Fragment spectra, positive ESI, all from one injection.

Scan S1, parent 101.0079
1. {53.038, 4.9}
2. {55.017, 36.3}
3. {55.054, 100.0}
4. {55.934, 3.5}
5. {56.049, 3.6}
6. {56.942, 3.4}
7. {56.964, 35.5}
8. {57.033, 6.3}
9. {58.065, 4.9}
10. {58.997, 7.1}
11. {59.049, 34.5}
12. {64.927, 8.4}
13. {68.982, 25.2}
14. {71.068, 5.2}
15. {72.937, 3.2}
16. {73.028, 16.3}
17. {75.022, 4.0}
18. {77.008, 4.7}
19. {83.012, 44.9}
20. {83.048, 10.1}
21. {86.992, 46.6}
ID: Neutral losses: CH4O to 68.982. No confident formula. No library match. It comes off at 2.8 min.

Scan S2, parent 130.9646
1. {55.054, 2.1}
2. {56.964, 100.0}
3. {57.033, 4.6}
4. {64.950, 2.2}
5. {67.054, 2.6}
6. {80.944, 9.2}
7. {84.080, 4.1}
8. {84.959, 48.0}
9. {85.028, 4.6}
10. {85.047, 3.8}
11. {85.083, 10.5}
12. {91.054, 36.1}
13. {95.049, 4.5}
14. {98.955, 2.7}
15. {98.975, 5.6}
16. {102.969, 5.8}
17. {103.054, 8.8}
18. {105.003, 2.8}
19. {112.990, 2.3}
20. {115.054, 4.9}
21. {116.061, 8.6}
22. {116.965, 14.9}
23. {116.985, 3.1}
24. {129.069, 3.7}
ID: Neutral losses: CH2O2 to 84.959, C2H2O3 to 56.964. No confident formula. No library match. It comes off at 2.9 min.

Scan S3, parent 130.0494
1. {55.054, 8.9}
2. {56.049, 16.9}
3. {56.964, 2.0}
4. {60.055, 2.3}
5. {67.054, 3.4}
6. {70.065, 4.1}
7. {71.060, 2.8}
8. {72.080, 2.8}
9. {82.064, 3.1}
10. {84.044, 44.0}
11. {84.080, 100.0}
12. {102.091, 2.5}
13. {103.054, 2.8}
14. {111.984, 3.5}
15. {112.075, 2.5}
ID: Ion C5H8NO3+, likely [M+H]+ of C5H7NO3; structure open. Some main peaks are unassigned, so the spectrum may be mixed. It comes off at 2.9 min.

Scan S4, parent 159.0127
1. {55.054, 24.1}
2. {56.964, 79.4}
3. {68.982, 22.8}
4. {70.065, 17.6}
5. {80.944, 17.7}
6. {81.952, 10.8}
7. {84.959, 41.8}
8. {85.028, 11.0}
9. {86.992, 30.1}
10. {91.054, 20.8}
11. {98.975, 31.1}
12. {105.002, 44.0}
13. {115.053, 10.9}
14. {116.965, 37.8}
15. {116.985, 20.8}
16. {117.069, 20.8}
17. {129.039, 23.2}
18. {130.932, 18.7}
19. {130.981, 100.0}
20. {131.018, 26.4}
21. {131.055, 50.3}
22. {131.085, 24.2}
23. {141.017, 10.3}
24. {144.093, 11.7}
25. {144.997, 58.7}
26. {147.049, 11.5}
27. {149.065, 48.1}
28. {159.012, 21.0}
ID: Neutral losses: CO to 131.018, C2H4 to 130.981, C3H6 to 116.965. No confident formula. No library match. It comes off at 2.9 min.

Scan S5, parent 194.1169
1. {56.964, 9.1}
2. {58.065, 27.7} = C3H8N+
3. {69.033, 2.8}
4. {79.054, 2.5}
5. {80.049, 2.4}
6. {81.033, 3.1}
7. {81.069, 3.3}
8. {82.065, 3.0}
9. {82.072, 2.6}
10. {96.044, 3.3}
11. {106.065, 4.5} = C7H8N+ (C4H8O2 lost)
12. {107.048, 27.9} = C7H7O+ (C4H9NO lost)
13. {110.060, 4.2} = C6H8NO+ (C5H8O lost)
14. {120.080, 5.2} = C8H10N+ (C3H6O2 lost)
15. {122.059, 2.6}
16. {123.067, 2.7}
17. {134.059, 3.7}
18. {135.043, 100.0} = C8H7O2+ (C3H9N lost)
19. {137.071, 2.5}
20. {138.054, 5.7} = C7H8NO2+ (C4H8 lost)
21. {138.091, 4.0} = C8H12NO+ (C3H4O lost)
22. {148.074, 4.0} = C9H10NO+ (C2H6O lost)
23. {148.111, 2.4}
24. {149.011, 3.8}
25. {152.070, 8.1} = C8H10NO2+ (C3H6 lost)
26. {166.085, 4.7} = C9H12NO2+ (C2H4 lost)
27. {176.070, 5.0}
28. {194.117, 42.7} = precursor
ID: [M]+ of C11H16NO2; a weak lead is (4-carboxyphenyl)methyl-trimethylazanium, C[N+](C)(C)Cc1ccc(C(=O)O)cc1 or something close to it. It comes off at 2.8 min.
Candidates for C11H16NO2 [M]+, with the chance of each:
- 32% (4-carboxyphenyl)methyl-trimethylazanium, C[N+](C)(C)Cc1ccc(C(=O)O)cc1
- 6% (3-carboxyphenyl)methyl-trimethylazanium, C[N+](C)(C)Cc1cccc(C(=O)O)c1
- 62% something else

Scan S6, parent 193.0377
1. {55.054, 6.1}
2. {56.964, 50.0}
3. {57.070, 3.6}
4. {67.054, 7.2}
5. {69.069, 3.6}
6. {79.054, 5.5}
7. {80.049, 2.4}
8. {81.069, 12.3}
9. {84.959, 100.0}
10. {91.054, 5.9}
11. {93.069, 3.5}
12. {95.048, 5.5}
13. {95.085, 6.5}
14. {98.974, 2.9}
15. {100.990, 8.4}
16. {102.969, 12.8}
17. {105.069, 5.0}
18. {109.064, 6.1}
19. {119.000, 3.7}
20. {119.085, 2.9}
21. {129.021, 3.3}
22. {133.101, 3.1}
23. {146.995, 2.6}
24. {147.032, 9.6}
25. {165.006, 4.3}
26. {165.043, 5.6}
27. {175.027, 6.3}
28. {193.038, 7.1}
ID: Reads as calcium adduct ion (CaC5H13O5+). It comes off at 2.9 min.

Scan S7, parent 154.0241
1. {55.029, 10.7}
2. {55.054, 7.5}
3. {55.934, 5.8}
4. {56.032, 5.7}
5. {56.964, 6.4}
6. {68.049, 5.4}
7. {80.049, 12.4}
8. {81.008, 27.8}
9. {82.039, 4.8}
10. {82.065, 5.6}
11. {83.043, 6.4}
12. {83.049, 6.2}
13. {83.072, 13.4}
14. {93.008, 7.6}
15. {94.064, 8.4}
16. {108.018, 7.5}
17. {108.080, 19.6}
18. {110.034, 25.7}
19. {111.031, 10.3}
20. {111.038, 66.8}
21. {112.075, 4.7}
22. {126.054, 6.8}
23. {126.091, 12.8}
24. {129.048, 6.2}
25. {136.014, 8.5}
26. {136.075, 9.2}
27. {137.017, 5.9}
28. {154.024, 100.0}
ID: Ion formula probably C5H4N3O3+. It comes off at 2.9 min.

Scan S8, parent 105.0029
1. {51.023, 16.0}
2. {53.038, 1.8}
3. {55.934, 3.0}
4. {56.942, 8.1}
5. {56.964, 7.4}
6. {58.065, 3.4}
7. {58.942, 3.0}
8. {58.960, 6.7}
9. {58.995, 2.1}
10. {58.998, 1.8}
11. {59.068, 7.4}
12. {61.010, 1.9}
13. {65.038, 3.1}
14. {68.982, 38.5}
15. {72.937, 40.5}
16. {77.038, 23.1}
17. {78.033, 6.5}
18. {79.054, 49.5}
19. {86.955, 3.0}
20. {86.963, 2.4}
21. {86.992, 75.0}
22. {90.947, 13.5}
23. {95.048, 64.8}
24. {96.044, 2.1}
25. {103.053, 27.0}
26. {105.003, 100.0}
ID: Neutral losses: H2O to 86.992, 2 H2O to 68.982. No confident formula. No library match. It comes off at 2.8 min.

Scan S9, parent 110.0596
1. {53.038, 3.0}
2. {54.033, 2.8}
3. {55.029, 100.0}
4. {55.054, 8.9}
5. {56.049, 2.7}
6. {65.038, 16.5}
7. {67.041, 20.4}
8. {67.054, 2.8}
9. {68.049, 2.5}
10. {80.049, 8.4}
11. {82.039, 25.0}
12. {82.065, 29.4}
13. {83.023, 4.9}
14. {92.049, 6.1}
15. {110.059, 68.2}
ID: Ion formula C6H8NO+; adduct and structure open. May be an in-source fragment. It comes off at 2.9 min.

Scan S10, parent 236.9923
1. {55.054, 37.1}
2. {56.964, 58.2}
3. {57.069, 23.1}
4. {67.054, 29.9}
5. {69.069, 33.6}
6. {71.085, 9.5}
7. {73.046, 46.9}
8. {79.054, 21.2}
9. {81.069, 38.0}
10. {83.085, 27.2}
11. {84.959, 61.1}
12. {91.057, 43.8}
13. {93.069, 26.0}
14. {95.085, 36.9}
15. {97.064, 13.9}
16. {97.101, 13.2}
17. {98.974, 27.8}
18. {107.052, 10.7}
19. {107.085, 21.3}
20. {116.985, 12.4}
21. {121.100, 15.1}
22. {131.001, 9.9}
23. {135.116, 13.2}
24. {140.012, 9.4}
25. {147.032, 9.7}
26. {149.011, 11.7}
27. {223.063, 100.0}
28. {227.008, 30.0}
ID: No confident formula. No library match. It comes off at 2.9 min.

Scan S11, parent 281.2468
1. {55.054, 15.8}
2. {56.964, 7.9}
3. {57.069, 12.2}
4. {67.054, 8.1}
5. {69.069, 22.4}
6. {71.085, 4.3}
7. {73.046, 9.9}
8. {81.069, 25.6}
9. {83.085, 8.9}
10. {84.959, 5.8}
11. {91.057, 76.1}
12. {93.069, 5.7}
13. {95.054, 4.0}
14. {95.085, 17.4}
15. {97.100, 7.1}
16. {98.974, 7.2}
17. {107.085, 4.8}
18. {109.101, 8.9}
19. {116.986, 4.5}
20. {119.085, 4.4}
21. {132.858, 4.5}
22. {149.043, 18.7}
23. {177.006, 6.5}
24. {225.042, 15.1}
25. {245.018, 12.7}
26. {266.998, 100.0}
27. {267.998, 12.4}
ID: Ion formula C18H33O2+; adduct and structure open. Some main peaks are unassigned, so the spectrum may be mixed. It comes off at 2.9 min.

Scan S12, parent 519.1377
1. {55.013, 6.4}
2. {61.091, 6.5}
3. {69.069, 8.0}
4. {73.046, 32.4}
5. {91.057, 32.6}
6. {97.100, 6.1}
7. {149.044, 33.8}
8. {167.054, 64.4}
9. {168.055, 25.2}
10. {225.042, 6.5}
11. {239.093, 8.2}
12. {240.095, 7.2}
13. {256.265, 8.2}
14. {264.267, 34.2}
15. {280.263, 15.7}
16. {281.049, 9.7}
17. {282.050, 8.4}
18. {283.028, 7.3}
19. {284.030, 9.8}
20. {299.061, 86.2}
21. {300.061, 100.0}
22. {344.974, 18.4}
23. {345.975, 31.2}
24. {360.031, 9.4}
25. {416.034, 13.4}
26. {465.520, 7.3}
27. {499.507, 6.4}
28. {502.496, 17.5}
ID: Low-mass fragments fit 149.044 C5H9O5+, 97.100 C7H13+, 69.069 C5H9+. No confident formula. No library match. It comes off at 2.8 min.

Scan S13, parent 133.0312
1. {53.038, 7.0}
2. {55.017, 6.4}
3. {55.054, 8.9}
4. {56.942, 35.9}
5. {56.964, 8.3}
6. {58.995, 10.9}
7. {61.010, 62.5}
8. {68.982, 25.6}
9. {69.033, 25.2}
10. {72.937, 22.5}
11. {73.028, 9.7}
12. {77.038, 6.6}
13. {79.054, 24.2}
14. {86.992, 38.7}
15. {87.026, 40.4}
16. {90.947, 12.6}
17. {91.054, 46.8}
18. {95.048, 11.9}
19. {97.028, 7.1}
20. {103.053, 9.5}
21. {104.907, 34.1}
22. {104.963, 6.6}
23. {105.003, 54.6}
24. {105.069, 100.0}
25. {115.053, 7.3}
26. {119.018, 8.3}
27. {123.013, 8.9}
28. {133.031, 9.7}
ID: Ion formula probably C5H9O2S+. Another ion of the same compound would help confirm this. Some main peaks are unassigned, so the spectrum may be mixed. It comes off at 2.8 min.

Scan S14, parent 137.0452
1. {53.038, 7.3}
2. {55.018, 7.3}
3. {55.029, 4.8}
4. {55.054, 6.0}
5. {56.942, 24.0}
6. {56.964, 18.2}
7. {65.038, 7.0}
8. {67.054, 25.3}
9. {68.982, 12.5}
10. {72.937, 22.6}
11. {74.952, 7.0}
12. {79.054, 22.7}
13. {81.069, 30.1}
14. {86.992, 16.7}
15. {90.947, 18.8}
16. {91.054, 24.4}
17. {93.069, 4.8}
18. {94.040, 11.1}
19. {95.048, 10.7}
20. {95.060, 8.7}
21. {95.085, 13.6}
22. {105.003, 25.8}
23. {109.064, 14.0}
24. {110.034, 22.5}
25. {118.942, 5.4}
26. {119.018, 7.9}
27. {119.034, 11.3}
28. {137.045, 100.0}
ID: Ion C5H5N4O+, likely [M+H]+ of C5H4N4O; structure open. Some main peaks are unassigned, so the spectrum may be mixed. It comes off at 2.8 min.

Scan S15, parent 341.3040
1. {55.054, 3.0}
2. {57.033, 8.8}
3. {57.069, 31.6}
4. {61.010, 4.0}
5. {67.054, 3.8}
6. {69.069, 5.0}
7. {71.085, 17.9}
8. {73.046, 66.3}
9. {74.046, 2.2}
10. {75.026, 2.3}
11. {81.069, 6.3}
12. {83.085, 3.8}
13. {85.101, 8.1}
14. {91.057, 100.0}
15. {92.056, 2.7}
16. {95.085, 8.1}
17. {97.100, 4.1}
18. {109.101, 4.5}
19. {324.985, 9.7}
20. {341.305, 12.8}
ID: Ion formula C21H41O3+; adduct and structure open. This scan alone may not settle the call. Some main peaks are unassigned, so the spectrum may be mixed. It comes off at 2.8 min.

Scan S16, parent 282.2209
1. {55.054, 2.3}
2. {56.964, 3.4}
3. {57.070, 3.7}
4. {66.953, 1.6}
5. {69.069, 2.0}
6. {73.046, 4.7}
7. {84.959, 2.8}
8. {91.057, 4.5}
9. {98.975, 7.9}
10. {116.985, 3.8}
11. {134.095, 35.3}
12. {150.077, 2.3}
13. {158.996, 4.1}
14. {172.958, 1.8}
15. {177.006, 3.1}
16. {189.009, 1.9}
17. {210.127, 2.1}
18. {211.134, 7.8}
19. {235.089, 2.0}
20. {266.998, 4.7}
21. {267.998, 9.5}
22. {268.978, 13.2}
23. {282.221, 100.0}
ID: Ion formula C20H28N+; adduct and structure open. It comes off at 2.9 min.

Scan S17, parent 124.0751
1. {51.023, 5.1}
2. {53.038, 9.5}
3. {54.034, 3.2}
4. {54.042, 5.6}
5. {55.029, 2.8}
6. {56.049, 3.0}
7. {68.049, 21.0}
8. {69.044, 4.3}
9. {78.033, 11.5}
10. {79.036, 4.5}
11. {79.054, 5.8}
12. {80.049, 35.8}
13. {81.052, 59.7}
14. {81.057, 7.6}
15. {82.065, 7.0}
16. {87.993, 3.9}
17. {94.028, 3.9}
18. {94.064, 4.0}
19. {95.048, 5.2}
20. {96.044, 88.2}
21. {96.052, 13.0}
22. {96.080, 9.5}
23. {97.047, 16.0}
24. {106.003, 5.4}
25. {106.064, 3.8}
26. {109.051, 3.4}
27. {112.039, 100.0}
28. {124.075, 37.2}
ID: Ion C7H10NO+, likely [M+H]+ of C7H9NO; structure open. It comes off at 2.9 min.

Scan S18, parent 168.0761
1. {55.054, 9.3} = C4H7+
2. {55.934, 41.6}
3. {56.049, 12.1} = C3H6N+
4. {56.964, 12.0}
5. {67.054, 12.7} = C5H7+
6. {68.049, 7.7} = C4H6N+
7. {69.044, 36.5} = C3H5N2+ (C4H5NO2 lost)
8. {73.944, 7.6}
9. {79.054, 9.0} = C6H7+ (CH3N3O2 lost)
10. {80.049, 14.2} = C5H6N+ (C2H4N2O2 lost)
11. {84.959, 28.2}
12. {91.955, 24.3}
13. {94.064, 33.7} = C6H8N+ (CH2N2O2 lost)
14. {95.049, 7.6} = C6H7O+ (CH3N3O lost)
15. {98.059, 10.3} = C5H8NO+ (C2H2N2O lost)
16. {108.044, 8.8} = C6H6NO+ (CH4N2O lost)
17. {112.086, 27.8} = C5H10N3+ (C2O2 lost)
18. {114.065, 12.4} = C4H8N3O+ (C3H2O lost)
19. {119.949, 12.5}
20. {122.059, 34.6}
21. {122.096, 13.7}
22. {124.039, 11.7} = C6H6NO2+ (CH4N2 lost)
23. {126.054, 20.5} = C6H8NO2+ (CH2N2 lost)
24. {132.044, 26.8}
25. {140.081, 100.0} = C6H10N3O+ (CO lost)
26. {150.054, 31.5}
27. {150.091, 8.3}
28. {168.077, 26.2} = precursor
ID: Ion formula probably C7H10N3O2+. This scan alone may not settle the call. It comes off at 2.8 min.

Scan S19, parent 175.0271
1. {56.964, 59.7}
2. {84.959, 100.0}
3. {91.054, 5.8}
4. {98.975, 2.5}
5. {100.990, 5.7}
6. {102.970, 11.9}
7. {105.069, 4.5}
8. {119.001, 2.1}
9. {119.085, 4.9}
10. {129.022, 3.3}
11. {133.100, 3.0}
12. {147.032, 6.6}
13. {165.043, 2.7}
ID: Reads as calcium adduct ion (CaC5H11O4+). It comes off at 2.9 min.

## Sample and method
Sample origin: Homo sapiens
Instrument: Orbitrap Fusion Lumos
Group: suite 1 material C
Material: plasma (NIST RM 8231 suite)
Method: C18 HSS T3, positive mode
Extract: cold ethanol protein precipitation
Data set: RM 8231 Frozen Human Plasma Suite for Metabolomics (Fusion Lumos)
